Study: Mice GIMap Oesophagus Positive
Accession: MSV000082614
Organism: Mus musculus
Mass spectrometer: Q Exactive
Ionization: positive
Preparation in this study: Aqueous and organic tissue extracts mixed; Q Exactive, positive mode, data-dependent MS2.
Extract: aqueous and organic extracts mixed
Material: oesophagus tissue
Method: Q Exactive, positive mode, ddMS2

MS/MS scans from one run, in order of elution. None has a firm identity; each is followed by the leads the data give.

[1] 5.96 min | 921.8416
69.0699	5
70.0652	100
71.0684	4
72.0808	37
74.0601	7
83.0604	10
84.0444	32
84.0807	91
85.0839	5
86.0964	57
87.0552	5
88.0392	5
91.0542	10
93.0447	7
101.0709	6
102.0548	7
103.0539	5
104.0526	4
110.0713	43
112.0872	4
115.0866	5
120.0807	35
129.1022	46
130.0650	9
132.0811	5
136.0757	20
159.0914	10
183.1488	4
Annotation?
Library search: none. No formula scored well. Low-mass fragments fit 159.0914 C10H11N2+, 136.0757 C8H10NO+, 132.0811 C9H10N+, 130.0650 C9H8N+, 129.1022 C6H13N2O+, 120.0807 C8H10N+, 110.0713 C5H8N3+, 103.0539 C8H7+, 102.0548 C4H8NO2+, 101.0709 C4H9N2O+, 93.0447 C5H5N2+, 91.0542 C7H7+, 86.0964 C5H12N+, 84.0807 C5H10N+, 84.0444 C4H6NO+, 83.0604 C4H7N2+, 74.0601 C3H8NO+, 72.0808 C4H10N+, 70.0652 C4H8N+.

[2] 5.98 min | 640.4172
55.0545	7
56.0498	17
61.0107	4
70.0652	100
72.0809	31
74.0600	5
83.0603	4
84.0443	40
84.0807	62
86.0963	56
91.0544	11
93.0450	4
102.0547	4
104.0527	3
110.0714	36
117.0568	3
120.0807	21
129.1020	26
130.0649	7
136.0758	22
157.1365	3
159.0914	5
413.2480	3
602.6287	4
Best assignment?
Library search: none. Tentative formulas, best first: C33H58N3O9+ (95% of fragment height). Low-mass fragments fit 159.0914 C10H11N2+, 136.0758 C8H10NO+, 130.0649 C9H8N+, 129.1020 C6H13N2O+, 120.0807 C8H10N+, 110.0714 C5H8N3+, 91.0544 C7H7+, 86.0963 C5H12N+, 84.0807 C5H10N+, 84.0443 C4H6NO+, 72.0809 C4H10N+, 70.0652 C4H8N+, 56.0498 C3H6N+, 55.0545 C4H7+.

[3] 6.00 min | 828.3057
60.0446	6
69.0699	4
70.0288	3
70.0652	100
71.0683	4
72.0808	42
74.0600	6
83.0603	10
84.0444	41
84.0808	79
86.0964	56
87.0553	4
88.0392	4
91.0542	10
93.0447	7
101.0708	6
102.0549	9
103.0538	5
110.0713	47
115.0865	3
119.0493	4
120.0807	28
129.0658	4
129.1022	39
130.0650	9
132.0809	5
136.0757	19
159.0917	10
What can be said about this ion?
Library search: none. No formula scored well. Low-mass fragments fit 159.0917 C10H11N2+, 136.0757 C8H10NO+, 130.0650 C9H8N+, 129.1022 C6H13N2O+, 120.0807 C8H10N+, 110.0713 C5H8N3+, 103.0538 C8H7+, 102.0549 C4H8NO2+, 101.0708 C4H9N2O+, 93.0447 C5H5N2+, 91.0542 C7H7+, 86.0964 C5H12N+, 84.0808 C5H10N+, 84.0444 C4H6NO+, 83.0603 C4H7N2+, 74.0600 C3H8NO+, 72.0808 C4H10N+, 70.0652 C4H8N+, 60.0446 C2H6NO+.

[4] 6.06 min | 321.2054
55.0545	24	C4H7+
57.0337	15	C3H5O+
67.0543	29	C5H7+
79.0543	14	C6H7+
81.0699	34	C6H9+
83.0855	8	C6H11+
84.9596	33
91.0542	21	C7H7+
93.0699	19	C7H9+
95.0854	33	C7H11+
97.1011	7	C7H13+
105.0699	13	C8H9+
107.0494	6	C7H7O+
107.0855	16	C8H11+
109.1010	14	C8H13+
119.0858	18	C9H11+
121.0647	14	C8H9O+
125.0959	7	C8H13O+
131.0858	7	C10H11+
133.1013	7	C10H13+
135.0805	14	C9H11O+
159.0805	7	C11H11O+
163.0754	8	C10H11O2+
233.1535	6	C15H21O2+
261.1846	8	C17H25O2+
271.1690	18	C18H23O2+
289.1798	100	C18H25O3+
321.2052	32	precursor
Identity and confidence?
Tentatively the lipid FA 18:5;O2 methyl ester (C19H28O4, [M+H]+). Estimated probability 0.54.

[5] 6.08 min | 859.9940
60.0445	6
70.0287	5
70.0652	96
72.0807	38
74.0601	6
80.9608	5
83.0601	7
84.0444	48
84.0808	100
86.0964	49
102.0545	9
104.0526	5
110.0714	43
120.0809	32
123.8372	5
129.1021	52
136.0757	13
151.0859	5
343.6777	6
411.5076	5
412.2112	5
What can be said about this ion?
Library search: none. No formula scored well. Low-mass fragments fit 136.0757 C8H10NO+, 129.1021 C6H13N2O+, 120.0809 C8H10N+, 110.0714 C5H8N3+, 102.0545 C4H8NO2+, 86.0964 C5H12N+, 84.0808 C5H10N+, 84.0444 C4H6NO+, 83.0601 C4H7N2+, 74.0601 C3H8NO+, 72.0807 C4H10N+, 70.0652 C4H8N+, 70.0287 C3H4NO+, 60.0445 C2H6NO+.

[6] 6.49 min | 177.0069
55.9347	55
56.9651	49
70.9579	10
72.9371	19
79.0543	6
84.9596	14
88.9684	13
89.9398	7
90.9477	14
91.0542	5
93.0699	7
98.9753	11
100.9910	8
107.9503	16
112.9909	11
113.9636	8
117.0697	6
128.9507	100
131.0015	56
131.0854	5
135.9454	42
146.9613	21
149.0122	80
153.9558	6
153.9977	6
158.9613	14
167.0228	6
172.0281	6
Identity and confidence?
Reads as inorganic or metal-containing ion. Estimated probability 0.80.

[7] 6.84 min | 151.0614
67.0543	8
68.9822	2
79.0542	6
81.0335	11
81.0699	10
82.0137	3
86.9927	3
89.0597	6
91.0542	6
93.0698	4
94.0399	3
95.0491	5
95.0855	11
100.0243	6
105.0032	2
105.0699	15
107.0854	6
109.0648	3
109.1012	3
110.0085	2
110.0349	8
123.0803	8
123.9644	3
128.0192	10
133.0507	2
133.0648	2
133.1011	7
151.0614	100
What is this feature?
The ion is C6H7N4O+.

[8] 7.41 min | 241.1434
55.0545	84	C4H7+
57.0338	42	C3H5O+
57.0702	63	C4H9+
67.0543	79	C5H7+
69.0699	79	C5H9+
79.0542	80	C6H7+
81.0333	22	C5H5O+
81.0699	90	C6H9+
83.0491	33	C5H7O+
83.0856	46	C6H11+
91.0541	35	C7H7+
93.0698	93	C7H9+
95.0490	26	C6H7O+
95.0855	80	C7H11+
97.0648	37	C6H9O+
107.0855	43	C8H11+
109.1011	26	C8H13+
121.1011	71
135.1165	39	C10H15+
145.1011	35	C11H13+
163.1115	45	C11H15O+
174.9849	22
184.9693	100
194.9440	28
209.1172	32	C12H17O3+
223.1328	23	C13H19O3+
223.1689	28
227.1276	41	C12H19O4+
Best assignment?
The ion is C13H21O4+. Estimated probability 0.96.
